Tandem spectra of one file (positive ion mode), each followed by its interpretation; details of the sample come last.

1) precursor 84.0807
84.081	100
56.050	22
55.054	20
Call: Ion C5H10N+, likely [M+H]+ of C5H9N; structure open. (p = 0.81). RT 8.6 min.
Peak assignments: 55.054 C4H7+ (CH3N lost); 56.050 C3H6N+ (C2H4 lost); 84.081 precursor
Candidates for C5H9N [M+H]+, with the chance of each: 1,2,3,6-Tetrahydropyridine, C1=CCNCC1: 0.14; 2-methyl-1-pyrroline, CC1=NCCC1: 0.03; something else: 0.83

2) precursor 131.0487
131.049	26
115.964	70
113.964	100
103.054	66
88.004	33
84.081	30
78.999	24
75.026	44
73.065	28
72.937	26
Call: Losses from the precursor: CO to 103.054. Fragments with one fitting formula: 103.054 C8H7+, 84.081 C5H10N+. RT 8.6 min.

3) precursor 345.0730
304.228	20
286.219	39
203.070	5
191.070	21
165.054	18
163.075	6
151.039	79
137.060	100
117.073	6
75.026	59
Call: Ion C16H18KO6+, likely [M+K]+ of C16H18O6; structure open. Another ion of the same compound would help confirm this. (p = 0.89). RT 8.6 min.
Peak assignments: 137.060 C8H9O2+; 151.039 C8H7O3+; 163.075 C10H11O2+; 165.054 C9H9O3+; 191.070 C11H11O3+; 203.070 C12H11O3+

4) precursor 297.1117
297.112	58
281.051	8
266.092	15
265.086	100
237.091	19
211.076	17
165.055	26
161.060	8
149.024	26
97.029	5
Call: Ion C18H17O4+, likely [M+H]+ of C18H16O4; structure open. (p = 0.83). RT 9.0 min.
Peak assignments: 97.029 C5H5O2+; 149.024 C8H5O3+; 161.060 C10H9O2+; 165.055 C9H9O3+; 211.076 C14H11O2+ (C4H6O2 lost); 237.091 C16H13O2+ (C2H4O2 lost); 265.086 C17H13O3+ (CH4O lost); 297.112 precursor
Candidates for C18H16O4 [M+H]+, with the chance of each: Dehydroxymethylailanthoidol, C=Cc1cc(OC)c2oc(-c3ccc(O)c(OC)c3)cc2c1: 0.11; something else: 0.89

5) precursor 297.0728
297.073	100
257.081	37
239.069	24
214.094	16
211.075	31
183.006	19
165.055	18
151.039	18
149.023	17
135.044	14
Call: Best ion formula, uncertain: C15H14NaO5+. (p = 0.52). RT 8.7 min.
Peak assignments: 135.044 C8H7O2+; 149.023 C8H5O3+; 151.039 C8H7O3+; 165.055 C9H9O3+; 211.075 C14H11O2+ (CH3NaO3 lost); 257.081 C15H13O4+ (HNaO lost); 297.073 precursor

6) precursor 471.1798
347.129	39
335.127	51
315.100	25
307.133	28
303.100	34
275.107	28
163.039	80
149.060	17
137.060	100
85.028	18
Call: Best ion formula, uncertain: C29H27O6+. (p = 0.54). RT 8.9 min.
Peak assignments: 85.028 C4H5O2+; 137.060 C8H9O2+; 149.060 C9H9O2+; 163.039 C9H7O3+; 275.107 C19H15O2+; 303.100 C20H15O3+; 307.133 C20H19O3+; 315.100 C21H15O3+; 335.127 C21H19O4+; 347.129 C22H19O4+

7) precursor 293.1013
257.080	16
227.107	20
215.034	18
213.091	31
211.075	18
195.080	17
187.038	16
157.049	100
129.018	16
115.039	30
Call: Ion C15H17O6+, likely [M+H]+ of C15H16O6; structure open. (p = 0.89). RT 8.6 min.
Peak assignments: 115.039 C5H7O3+; 129.018 C5H5O4+; 157.049 C7H9O4+; 187.038 C11H7O3+; 195.080 C14H11O+ (CH6O5 lost); 211.075 C14H11O2+ (CH6O4 lost); 213.091 C14H13O2+ (CH4O4 lost); 215.034 C12H7O4+ (C3H10O2 lost); 257.080 C15H13O4+ (2 H2O lost)

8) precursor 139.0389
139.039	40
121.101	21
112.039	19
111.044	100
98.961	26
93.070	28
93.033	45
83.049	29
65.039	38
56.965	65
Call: [M+H]+ of C7H6O3; best candidate, uncertain: 3,4-Dihydroxybenzaldehyde, O=Cc1ccc(O)c(O)c1. (p = 0.59). RT 8.6 min.
Peak assignments: 65.039 C5H5+ (C2H2O3 lost); 83.049 C5H7O+ (C2O2 lost); 93.033 C6H5O+ (CH2O2 lost); 111.044 C6H7O2+ (CO lost); 139.039 precursor
Candidates for C7H6O3 [M+H]+, with the chance of each: 3,4-Dihydroxybenzaldehyde, O=Cc1ccc(O)c(O)c1: 0.59; 2,3-Dihydroxybenzaldehyde, O=Cc1cccc(O)c1O: 0.06; 2,5-Dihydroxybenzaldehyde, O=Cc1cc(O)ccc1O: 0.04; something else: 0.31

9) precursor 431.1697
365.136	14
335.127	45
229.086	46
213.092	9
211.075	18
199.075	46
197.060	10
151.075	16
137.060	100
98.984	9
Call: Formula candidates: C23H27O8+ 0.88. If C23H27O8+: assigned ions: 365.136 C22H21O5+, 335.127 C21H19O4+, 229.086 C14H13O3+, 213.092 C14H13O2+, 211.075 C14H11O2+, 199.075 C13H11O2+, 197.060 C13H9O2+, 151.075 C9H11O2+, 137.060 C8H9O2+. RT 8.8 min.

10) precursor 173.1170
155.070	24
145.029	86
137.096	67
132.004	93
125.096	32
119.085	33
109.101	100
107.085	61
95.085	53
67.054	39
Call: Ion C9H17O3+, likely [M+H]+ of C9H16O3; structure open. (p = 0.89). RT 8.7 min.
Peak assignments: 67.054 C5H7+; 95.085 C7H11+ (C2H6O3 lost); 107.085 C8H11+ (CH6O3 lost); 109.101 C8H13+ (CH2O2 + H2O lost); 119.085 C9H11+ (3 H2O lost); 125.096 C8H13O+ (CH4O2 lost); 137.096 C9H13O+ (2 H2O lost)
Candidates for C9H16O3 [M+H]+, with the chance of each: Hexacyclonate, O=C(O)CC1(CO)CCCCC1: 0.23; 4-methyl-1,3,3a,4,5,6,7,7a-octahydro-2-benzofuran-5,6-diol, CC1C(O)C(O)CC2COCC21: 0.11; 5-hydroxy-4-methyloxonan-2-one, CC1CC(=O)OCCCCC1O: 0.03; something else: 0.63

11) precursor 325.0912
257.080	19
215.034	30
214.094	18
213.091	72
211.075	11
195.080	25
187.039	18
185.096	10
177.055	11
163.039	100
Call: Best ion formula, uncertain: C15H17O8+. (p = 0.85). RT 8.8 min.
Peak assignments: 163.039 C9H7O3+; 177.055 C10H9O3+; 185.096 C13H13O+; 187.039 C11H7O3+; 195.080 C14H11O+; 211.075 C14H11O2+; 213.091 C14H13O2+; 215.034 C12H7O4+

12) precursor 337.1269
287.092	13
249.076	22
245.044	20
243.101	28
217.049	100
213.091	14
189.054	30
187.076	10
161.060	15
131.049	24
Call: Likely metal adduct ion. (p = 0.53). RT 8.9 min.

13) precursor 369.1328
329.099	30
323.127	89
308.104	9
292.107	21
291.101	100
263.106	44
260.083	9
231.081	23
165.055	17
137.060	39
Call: Ion C21H21O6+, likely [M+H]+ of C21H20O6; structure open. (p = 0.75). RT 8.6 min.
Peak assignments: 137.060 C8H9O2+; 165.055 C9H9O3+; 231.081 C17H11O+; 263.106 C18H15O2+; 291.101 C19H15O3+ (C2H6O3 lost); 323.127 C20H19O4+ (CH2O2 lost); 329.099 C18H17O6+ (C3H4 lost)

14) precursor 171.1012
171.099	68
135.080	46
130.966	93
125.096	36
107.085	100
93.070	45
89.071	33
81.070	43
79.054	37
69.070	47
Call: Losses from the precursor: 2 H2O to 135.080, CH2O2 to 125.096, CH2O2 + H2O to 107.085. Fragments with one fitting formula: 107.085 C8H11+, 93.070 C7H9+, 81.070 C6H9+, 79.054 C6H7+, 69.070 C5H9+. RT 8.6 min.

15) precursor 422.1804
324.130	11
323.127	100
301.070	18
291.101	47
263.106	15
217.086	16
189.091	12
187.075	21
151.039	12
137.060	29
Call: Ion C21H28NO8+, likely [M+NH4]+ of C21H24O8; structure open. This scan alone may not settle the call. (p = 0.92). RT 8.6 min.
Peak assignments: 137.060 C8H9O2+; 151.039 C8H7O3+; 187.075 C12H11O2+; 189.091 C12H13O2+; 217.086 C13H13O3+; 263.106 C18H15O2+; 291.101 C19H15O3+; 323.127 C20H19O4+ (CH9NO4 lost)

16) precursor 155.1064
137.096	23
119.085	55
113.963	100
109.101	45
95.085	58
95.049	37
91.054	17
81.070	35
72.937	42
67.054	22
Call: Ion C9H15O2+, likely [M+H]+ of C9H14O2; structure open. (p = 0.87). RT 8.7 min.
Peak assignments: 67.054 C5H7+ (C4H8O2 lost); 81.070 C6H9+ (C3H6O2 lost); 91.054 C7H7+ (C2H8O2 lost); 95.049 C6H7O+ (C3H8O lost); 95.085 C7H11+ (C2H4O2 lost); 109.101 C8H13+ (CH2O2 lost); 119.085 C9H11+ (2 H2O lost); 137.096 C9H13O+ (H2O lost)
Candidates for C9H14O2 [M+H]+, with the chance of each: 5-pent-1-enyloxolan-2-one, CCCC=CC1CCC(=O)O1: 0.07; something else: 0.93

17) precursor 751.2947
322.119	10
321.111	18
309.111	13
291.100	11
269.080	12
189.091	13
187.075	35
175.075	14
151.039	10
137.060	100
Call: Best ion formula, uncertain: C40H47O14+. (p = 0.51). RT 8.7 min.
Peak assignments: 137.060 C8H9O2+; 151.039 C8H7O3+; 175.075 C11H11O2+; 187.075 C12H11O2+; 189.091 C12H13O2+; 269.080 C16H13O4+; 291.100 C19H15O3+; 309.111 C19H17O4+; 321.111 C20H17O4+

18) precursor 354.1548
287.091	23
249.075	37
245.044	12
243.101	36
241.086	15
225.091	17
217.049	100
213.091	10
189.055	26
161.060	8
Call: Best ion formula, uncertain: C17H24NO7+. (p = 0.57). RT 9.0 min.
Peak assignments: 161.060 C10H9O2+; 189.055 C11H9O3+; 213.091 C14H13O2+; 225.091 C15H13O2+; 241.086 C15H13O3+; 243.101 C15H15O3+; 249.075 C13H13O5+; 287.091 C16H15O5+ (CH9NO2 lost)

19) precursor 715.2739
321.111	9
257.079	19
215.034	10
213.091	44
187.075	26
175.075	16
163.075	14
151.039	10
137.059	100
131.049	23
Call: Formula candidates: C40H43O12+ 0.25. RT 8.7 min.

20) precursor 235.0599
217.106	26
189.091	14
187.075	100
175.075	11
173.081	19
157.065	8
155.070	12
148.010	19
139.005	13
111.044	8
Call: Best ion formula, uncertain: C12H11O5+. RT 8.6 min.

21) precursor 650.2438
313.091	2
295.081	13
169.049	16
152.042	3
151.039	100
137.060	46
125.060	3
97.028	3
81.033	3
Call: Best ion formula, uncertain: C31H40NO14+. (p = 0.51). RT 8.7 min.
Peak assignments: 137.060 C8H9O2+; 151.039 C8H7O3+; 169.049 C8H9O4+; 295.081 C14H15O7+

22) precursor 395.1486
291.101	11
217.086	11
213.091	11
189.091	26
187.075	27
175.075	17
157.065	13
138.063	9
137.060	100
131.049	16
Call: Best ion formula, uncertain: C23H23O6+. (p = 0.66). RT 8.9 min.
Peak assignments: 131.049 C9H7O+; 137.060 C8H9O2+; 157.065 C11H9O+; 175.075 C11H11O2+; 187.075 C12H11O2+; 189.091 C12H13O2+; 213.091 C14H13O2+; 217.086 C13H13O3+; 291.101 C19H15O3+

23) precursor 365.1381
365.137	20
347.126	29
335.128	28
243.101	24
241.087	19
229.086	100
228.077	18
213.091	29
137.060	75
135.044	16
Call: Best ion formula, uncertain: C22H21O5+. (p = 0.57). RT 8.9 min.
Peak assignments: 135.044 C8H7O2+; 137.060 C8H9O2+; 213.091 C14H13O2+; 229.086 C14H13O3+; 241.087 C15H13O3+; 243.101 C15H15O3+; 335.128 C21H19O4+ (CH2O lost); 347.126 C22H19O4+ (H2O lost); 365.137 precursor

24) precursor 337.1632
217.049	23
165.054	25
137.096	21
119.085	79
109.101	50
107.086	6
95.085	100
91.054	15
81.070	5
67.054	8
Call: Best ion formula, uncertain: C18H25O6+. This spectrum alone may not be enough to confirm it. (p = 0.62). RT 8.7 min.
Peak assignments: 67.054 C5H7+; 81.070 C6H9+; 91.054 C7H7+; 95.085 C7H11+; 107.086 C8H11+; 109.101 C8H13+; 119.085 C9H11+; 137.096 C9H13O+; 165.054 C9H9O3+

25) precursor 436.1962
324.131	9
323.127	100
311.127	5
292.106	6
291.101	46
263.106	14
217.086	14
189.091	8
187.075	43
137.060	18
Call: Best ion formula, uncertain: C22H30NO8+. (p = 0.54). RT 8.9 min.
Peak assignments: 137.060 C8H9O2+; 187.075 C12H11O2+; 189.091 C12H13O2+; 217.086 C13H13O3+; 291.101 C19H15O3+; 311.127 C19H19O4+; 323.127 C20H19O4+
Candidates for C22H26O8 [M+NH4]+, with the chance of each: Olivil monoacetate, COc1cc(CC2(O)COC(c3ccc(O)c(OC)c3)C2COC(C)=O)ccc1O: 0.37; something else: 0.63

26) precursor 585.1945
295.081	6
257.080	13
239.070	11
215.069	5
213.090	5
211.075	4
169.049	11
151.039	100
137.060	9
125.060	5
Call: Formula candidates: C28H34NaO12+ 0.13. RT 8.7 min.

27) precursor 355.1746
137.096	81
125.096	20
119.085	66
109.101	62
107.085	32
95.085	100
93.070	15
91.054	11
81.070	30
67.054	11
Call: Fragments with one fitting formula: 119.085 C9H11+, 109.101 C8H13+, 107.085 C8H11+, 95.085 C7H11+, 93.070 C7H9+, 91.054 C7H7+, 81.070 C6H9+, 67.054 C5H7+. Formula candidates: C18H27O7+ 0.49. RT 8.7 min.

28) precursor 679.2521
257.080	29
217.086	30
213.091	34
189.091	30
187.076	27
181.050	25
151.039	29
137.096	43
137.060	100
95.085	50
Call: Fragments with one fitting formula: 95.085 C7H11+. Formula candidates: C40H39O10+ 0.15. RT 8.7 min.

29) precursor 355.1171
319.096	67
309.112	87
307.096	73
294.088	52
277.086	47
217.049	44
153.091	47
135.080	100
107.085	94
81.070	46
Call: Ion C20H19O6+, likely [M+H]+ of C20H18O6; structure open. (p = 0.83). RT 8.6 min.
Peak assignments: 81.070 C6H9+; 107.085 C8H11+; 135.080 C9H11O+; 153.091 C9H13O2+; 217.049 C12H9O4+; 277.086 C18H13O3+ (C2H6O3 lost); 307.096 C19H15O4+ (CH4O2 lost); 309.112 C19H17O4+ (CH2O2 lost); 319.096 C20H15O4+ (2 H2O lost)

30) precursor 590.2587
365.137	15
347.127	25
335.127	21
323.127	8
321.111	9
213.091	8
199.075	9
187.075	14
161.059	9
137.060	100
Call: Tentatively COc1cc(C(O)C(CO)Oc2ccc(CC3(O)COC(c4ccc(O)c(OC)c4)C3CO)cc2OC)ccc1O or a related isomer (C30H36O11, [M+NH4]+). (p = 0.50). RT 8.5 min.
Peak assignments: 137.060 C8H9O2+; 161.059 C10H9O2+; 187.075 C12H11O2+; 199.075 C13H11O2+; 213.091 C14H13O2+; 321.111 C20H17O4+; 323.127 C20H19O4+; 335.127 C21H19O4+; 365.137 C22H21O5+

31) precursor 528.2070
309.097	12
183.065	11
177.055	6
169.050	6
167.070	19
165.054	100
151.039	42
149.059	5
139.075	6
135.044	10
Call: Ion C24H34NO12+, likely [M+NH4]+ of C24H30O12; structure open. Class: Tannins. (p = 0.90). RT 8.6 min.
Peak assignments: 135.044 C8H7O2+; 139.075 C8H11O2+; 149.059 C9H9O2+; 151.039 C8H7O3+; 165.054 C9H9O3+; 167.070 C9H11O3+; 169.050 C8H9O4+; 177.055 C10H9O3+; 183.065 C9H11O4+; 309.097 C15H17O7+

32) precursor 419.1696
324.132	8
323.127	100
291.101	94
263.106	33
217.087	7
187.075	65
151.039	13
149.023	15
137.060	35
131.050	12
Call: Best ion formula, uncertain: C22H27O8+. (p = 0.55). RT 8.9 min.
Peak assignments: 131.050 C9H7O+; 137.060 C8H9O2+; 149.023 C8H5O3+; 151.039 C8H7O3+; 187.075 C12H11O2+; 217.087 C13H13O3+; 291.101 C19H15O3+; 323.127 C20H19O4+ (C2H8O4 lost)
Candidates for C22H26O8 [M+H]+, with the chance of each: Olivil monoacetate, COc1cc(CC2(O)COC(c3ccc(O)c(OC)c3)C2COC(C)=O)ccc1O: 0.17; something else: 0.83

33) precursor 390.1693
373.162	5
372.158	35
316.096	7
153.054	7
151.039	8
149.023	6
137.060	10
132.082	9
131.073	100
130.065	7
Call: Losses from the precursor: H2O to 372.158. Formula candidates: C24H24NO4+ 0.85. Top candidate: [M+H]+ of C24H23NO4. If C24H24NO4+: main product ions: 372.158 C24H22NO3+, 316.096 C20H14NO3+, 153.054 C8H9O3+, 151.039 C8H7O3+, 149.023 C8H5O3+, 137.060 C8H9O2+, 132.082 C9H10N+, 130.065 C9H8N+. RT 8.5 min.

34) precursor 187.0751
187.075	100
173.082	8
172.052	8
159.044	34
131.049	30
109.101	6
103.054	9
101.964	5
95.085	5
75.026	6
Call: Best ion formula, uncertain: C12H11O2+. (p = 0.89). RT 8.7 min.
Peak assignments: 103.054 C8H7+ (C4H4O2 lost); 131.049 C9H7O+ (C3H4O lost); 159.044 C10H7O2+ (C2H4 lost); 187.075 precursor

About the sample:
Listed for the study as a whole: Bacteria, Fungi
Acquired on: Q Exactive Plus
Method: reverse phase LC-MS/MS, Q Exactive Plus
Extract: 50% methanol soak
Material: wood shavings extract
Project: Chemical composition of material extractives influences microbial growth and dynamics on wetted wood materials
